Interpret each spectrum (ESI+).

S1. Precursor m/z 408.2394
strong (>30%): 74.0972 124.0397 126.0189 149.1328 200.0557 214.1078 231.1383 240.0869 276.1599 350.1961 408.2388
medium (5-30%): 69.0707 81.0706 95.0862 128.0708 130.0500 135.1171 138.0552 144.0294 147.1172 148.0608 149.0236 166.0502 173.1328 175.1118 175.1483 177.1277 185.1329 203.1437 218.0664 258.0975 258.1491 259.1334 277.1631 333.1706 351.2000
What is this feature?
Low-mass fragments fit 173.1328 C13H17+, 147.1172 C11H15+, 130.0500 C5H8NO3+, 126.0189 C5H4NO3+, 124.0397 C6H6NO2+, 95.0862 C7H11+, 81.0706 C6H9+, 74.0972 C4H12N+, 69.0707 C5H9+. No formula scored well. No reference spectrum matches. It comes off at 37.1 min.

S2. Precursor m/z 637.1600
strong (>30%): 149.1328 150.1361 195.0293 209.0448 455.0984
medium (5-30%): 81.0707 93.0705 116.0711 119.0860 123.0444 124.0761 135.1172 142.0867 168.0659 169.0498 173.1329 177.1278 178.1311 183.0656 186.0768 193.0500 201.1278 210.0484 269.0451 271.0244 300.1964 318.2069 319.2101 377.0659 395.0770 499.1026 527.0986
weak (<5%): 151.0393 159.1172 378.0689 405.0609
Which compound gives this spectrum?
Low-mass fragments fit 173.1329 C13H17+, 142.0867 C7H12NO2+, 124.0761 C7H10NO+, 123.0444 C7H7O2+, 119.0860 C9H11+, 116.0711 C5H10NO2+, 93.0705 C7H9+, 81.0707 C6H9+. No formula scored well. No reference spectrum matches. It comes off at 37.1 min.

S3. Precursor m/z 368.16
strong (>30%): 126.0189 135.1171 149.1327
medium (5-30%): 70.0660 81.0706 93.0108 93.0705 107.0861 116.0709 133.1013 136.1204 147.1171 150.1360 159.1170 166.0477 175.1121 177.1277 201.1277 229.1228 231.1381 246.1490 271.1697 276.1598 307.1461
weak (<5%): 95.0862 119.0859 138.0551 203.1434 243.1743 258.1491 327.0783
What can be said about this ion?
Low-mass fragments fit 159.1170 C12H15+, 147.1171 C11H15+, 133.1013 C10H13+, 126.0189 C5H4NO3+, 116.0709 C5H10NO2+, 107.0861 C8H11+, 93.0705 C7H9+, 81.0706 C6H9+, 70.0660 C4H8N+. No formula scored well. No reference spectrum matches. It comes off at 37.1 min.

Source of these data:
Organism: Aspergillus aculeatus
MS platform: Q Exactive
Project: FAC-MS A terreus
